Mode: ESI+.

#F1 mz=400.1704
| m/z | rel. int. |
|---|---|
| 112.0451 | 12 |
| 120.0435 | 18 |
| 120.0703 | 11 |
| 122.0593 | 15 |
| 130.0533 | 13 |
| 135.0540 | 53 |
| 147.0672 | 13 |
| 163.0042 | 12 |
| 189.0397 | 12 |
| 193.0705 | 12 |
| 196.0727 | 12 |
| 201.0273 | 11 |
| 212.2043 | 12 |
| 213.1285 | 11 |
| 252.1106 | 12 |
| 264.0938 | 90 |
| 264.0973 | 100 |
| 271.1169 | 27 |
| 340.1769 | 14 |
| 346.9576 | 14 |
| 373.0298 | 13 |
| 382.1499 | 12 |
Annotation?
Formula candidates: C15H32NO7P2+ 0.11. Observed at 6.1 min.

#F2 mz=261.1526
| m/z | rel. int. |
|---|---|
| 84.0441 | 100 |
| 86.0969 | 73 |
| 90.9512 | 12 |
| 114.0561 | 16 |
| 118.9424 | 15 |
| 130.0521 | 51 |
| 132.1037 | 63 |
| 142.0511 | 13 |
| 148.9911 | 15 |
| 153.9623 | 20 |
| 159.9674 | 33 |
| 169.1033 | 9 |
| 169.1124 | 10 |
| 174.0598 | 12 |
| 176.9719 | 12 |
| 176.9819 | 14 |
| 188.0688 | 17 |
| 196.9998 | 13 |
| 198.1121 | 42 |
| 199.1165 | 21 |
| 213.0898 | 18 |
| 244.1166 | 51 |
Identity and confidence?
Small ions: 132.1037 C6H14NO2+. Observed at 6.3 min.

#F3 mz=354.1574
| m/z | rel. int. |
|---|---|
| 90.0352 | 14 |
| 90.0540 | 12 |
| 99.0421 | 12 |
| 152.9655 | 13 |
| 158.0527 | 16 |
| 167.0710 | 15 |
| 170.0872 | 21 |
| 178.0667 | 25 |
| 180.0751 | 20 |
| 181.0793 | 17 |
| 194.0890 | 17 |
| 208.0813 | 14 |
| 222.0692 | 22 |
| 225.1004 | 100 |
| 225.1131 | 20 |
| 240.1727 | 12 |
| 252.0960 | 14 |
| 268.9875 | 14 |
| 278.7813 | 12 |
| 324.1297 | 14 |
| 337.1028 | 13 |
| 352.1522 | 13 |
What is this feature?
Precursor loses C5H7NO3 to 225.1131. Small ions: 90.0540 C3H8NO2+. Observed at 6.3 min.
